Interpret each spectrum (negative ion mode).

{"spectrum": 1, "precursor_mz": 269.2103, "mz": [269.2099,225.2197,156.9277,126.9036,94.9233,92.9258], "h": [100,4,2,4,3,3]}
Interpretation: Composition C16H29O3-; not identified further. This scan alone may not settle the call. RT = 18.9 min CE 25.

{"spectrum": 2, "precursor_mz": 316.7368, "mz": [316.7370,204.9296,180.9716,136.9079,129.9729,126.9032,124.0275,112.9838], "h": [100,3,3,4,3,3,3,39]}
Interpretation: Reads as inorganic or metal-containing ion. (p = 0.80). RT = 18.9 min CE 25.

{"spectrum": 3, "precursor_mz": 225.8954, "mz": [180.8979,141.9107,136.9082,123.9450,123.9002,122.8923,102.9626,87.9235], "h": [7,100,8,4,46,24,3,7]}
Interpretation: Reads as inorganic or metal-containing ion. (p = 0.80). RT = 18.9 min CE 25.

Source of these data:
Acquired on: Thermo Q Exactive Plus Orbitrap
Method: negative mode, reversed phase C18
Run type: pooled QC
This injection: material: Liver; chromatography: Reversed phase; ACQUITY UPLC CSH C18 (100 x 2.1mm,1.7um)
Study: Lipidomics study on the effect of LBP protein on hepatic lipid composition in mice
